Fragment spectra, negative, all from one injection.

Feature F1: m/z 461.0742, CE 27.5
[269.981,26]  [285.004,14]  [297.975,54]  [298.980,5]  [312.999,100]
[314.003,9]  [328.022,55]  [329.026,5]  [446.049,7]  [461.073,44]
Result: [M-H]- of C21H18O12; a weak lead is COc1c(O)cc2c(=O)oc3c(OC)c(OC4OCC(O)C(O)C4O)cc4c(=O)oc1c2c34 or something close to it. (p = 0.52).
Structure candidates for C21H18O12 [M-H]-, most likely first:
- COc1c(O)cc2c(=O)oc3c(OC)c(OC4OCC(O)C(O)C4O)cc4c(=O)oc1c2c34, p=0.10
- COc1cc2c(=O)oc3c(OC)c(OC4OC(CO)C(O)C4O)cc4c(=O)oc(c1O)c2c34, p=0.03
- other, p=0.87

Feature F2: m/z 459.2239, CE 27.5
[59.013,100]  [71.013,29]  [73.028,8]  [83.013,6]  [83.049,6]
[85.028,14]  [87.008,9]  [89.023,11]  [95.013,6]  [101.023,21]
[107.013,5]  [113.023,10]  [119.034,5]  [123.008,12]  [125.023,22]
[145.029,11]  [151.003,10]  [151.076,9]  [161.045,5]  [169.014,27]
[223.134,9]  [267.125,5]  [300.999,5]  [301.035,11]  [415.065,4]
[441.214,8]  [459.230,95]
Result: Formula candidates: C23H31N4O6-, score 0.09.

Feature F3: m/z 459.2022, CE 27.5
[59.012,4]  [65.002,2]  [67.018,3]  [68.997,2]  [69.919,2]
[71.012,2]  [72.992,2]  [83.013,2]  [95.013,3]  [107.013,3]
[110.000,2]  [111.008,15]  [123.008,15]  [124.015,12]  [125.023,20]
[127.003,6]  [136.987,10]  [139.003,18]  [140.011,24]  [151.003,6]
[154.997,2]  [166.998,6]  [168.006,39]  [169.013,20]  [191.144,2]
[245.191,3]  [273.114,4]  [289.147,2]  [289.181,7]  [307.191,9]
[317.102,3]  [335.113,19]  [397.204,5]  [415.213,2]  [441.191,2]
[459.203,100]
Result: Likely formula C25H32O8 ([M-H]-, ion C25H31O8-).

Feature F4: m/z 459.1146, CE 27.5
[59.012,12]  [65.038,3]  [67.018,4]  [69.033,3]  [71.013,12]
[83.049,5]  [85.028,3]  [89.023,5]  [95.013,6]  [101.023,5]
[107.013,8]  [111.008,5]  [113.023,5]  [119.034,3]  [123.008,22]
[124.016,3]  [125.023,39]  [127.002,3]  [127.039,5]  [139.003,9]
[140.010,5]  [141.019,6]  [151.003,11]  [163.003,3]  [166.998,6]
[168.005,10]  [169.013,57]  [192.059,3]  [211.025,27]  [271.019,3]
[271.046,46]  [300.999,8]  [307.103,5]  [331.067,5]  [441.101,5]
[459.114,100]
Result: No confident match or formula.

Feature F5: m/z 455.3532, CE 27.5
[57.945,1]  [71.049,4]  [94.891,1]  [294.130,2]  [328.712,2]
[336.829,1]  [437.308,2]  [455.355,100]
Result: Best ion formula, uncertain: C30H47O3-.

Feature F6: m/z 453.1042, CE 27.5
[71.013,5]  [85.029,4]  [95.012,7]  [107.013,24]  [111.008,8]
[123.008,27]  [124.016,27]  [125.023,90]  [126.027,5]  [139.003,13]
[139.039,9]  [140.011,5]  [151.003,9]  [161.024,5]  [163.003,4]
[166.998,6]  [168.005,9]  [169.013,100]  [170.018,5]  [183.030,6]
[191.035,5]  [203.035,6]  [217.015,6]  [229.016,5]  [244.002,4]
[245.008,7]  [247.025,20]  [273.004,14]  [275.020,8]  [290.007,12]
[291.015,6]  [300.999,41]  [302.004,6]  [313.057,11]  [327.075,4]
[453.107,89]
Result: Unknown.

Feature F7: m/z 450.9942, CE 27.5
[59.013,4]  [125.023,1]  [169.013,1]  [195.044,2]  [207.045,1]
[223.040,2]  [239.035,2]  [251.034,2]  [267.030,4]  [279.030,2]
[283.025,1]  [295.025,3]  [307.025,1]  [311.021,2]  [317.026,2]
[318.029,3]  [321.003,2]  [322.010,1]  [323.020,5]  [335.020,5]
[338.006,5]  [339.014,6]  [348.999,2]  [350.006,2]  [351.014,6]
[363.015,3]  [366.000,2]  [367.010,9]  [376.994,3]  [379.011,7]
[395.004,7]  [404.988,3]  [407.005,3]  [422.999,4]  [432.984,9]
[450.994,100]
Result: Composition C21H7O12-; not identified further.

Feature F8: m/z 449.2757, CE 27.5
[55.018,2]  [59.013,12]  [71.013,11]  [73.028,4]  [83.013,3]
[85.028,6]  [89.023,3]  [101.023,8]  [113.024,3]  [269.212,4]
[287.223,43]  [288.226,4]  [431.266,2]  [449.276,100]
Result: Formula candidates: C23H37N4O5-, score 0.33. Neutral losses: C6H10O5 to 287.223.

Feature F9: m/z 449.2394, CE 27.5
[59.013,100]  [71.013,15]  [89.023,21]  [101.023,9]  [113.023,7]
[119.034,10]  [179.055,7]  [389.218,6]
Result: Best ion formula, uncertain: C21H37O10-. The call may need more than this one scan.

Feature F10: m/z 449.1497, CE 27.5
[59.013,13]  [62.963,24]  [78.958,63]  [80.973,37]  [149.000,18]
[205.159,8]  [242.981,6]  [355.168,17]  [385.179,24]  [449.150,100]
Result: Likely formula C19H32O8P2 ([M-H]-, ion C19H31O8P2-).

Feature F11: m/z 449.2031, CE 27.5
[59.013,85]  [71.013,7]  [73.028,5]  [83.013,4]  [101.023,5]
[133.029,5]  [161.023,4]  [187.076,6](C12H11O2-)  [189.019,10]  [191.055,9]
[207.139,5](C13H19O2-)  [209.118,6](C12H17O3-)  [216.006,5]  [217.014,15]  [225.149,9](C13H21O3-)
[227.128,39](C12H19O4-)  [244.001,10]  [245.009,25]  [269.140,13](C14H21O5-)  [271.025,8]
[273.004,96]  [274.007,8]  [275.092,5]  [287.150,100](C14H23O6-)  [288.154,8]
[299.019,5]  [316.022,13]  [317.030,10]  [329.161,5](C16H25O7-)  [389.180,7]
[449.200,7](C20H33O11- (precursor))
Result: Best ion formula, uncertain: C20H33O11-. (p = 0.81).

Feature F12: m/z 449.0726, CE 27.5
[59.012,26]  [65.002,4]  [95.012,4]  [109.028,6]  [110.000,5]
[111.008,4]  [123.008,4]  [124.015,4]  [139.003,5]  [151.003,9]
[152.011,7]  [163.003,6]  [164.010,4]  [165.990,5]  [166.998,5]
[178.998,11]  [199.039,4]  [215.035,6](C12H7O4-)  [227.034,7]  [227.128,12]
[242.021,5]  [243.030,9](C13H7O5-)  [259.025,5](C13H7O6-)  [269.139,4]  [270.017,6]
[271.025,34]  [272.031,8]  [273.039,10]  [287.020,21]  [287.150,30]
[288.026,9]  [299.020,25]  [316.022,64](C15H8O8-•)  [317.030,46](C15H9O8-)  [318.033,4]
[449.072,100](C20H17O12- (precursor))
Result: [M-H]- of C20H18O12; probably Myricetin-3-O-xyloside, O=c1c(OC2OCC(O)C(O)C2O)c(-c2cc(O)c(O)c(O)c2)oc2cc(O)cc(O)c12 or a near isomer. (p = 0.70).

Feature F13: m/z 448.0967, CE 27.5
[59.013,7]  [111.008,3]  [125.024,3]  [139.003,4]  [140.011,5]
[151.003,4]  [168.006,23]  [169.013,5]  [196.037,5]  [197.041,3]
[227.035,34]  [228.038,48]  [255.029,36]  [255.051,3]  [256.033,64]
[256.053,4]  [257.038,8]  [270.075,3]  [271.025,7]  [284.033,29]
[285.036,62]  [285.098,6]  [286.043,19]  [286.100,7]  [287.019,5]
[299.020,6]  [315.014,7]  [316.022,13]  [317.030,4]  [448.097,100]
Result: No annotation.

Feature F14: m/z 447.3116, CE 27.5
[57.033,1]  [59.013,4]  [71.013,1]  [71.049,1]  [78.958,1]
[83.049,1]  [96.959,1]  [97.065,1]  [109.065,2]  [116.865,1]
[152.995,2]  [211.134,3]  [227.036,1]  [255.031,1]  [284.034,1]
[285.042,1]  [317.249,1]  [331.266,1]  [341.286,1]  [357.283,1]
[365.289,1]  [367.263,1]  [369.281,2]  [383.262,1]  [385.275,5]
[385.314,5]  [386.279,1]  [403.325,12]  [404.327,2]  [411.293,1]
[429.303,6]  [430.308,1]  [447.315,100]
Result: Likely formula C27H44O5 ([M-H]-, ion C27H43O5-).

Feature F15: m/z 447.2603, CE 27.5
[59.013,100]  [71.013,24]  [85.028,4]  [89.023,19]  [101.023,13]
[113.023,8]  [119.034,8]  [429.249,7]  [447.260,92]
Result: Formula candidates: C23H35N4O5-, score 0.13.

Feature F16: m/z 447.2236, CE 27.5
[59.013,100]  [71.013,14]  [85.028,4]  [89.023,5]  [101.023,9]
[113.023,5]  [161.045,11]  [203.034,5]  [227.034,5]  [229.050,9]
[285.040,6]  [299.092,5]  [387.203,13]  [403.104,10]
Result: Best ion formula, uncertain: C21H35O10-. The call may need more than this one scan.

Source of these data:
Study organism: Triadica sebifera
MS platform: Q Exactive
Title: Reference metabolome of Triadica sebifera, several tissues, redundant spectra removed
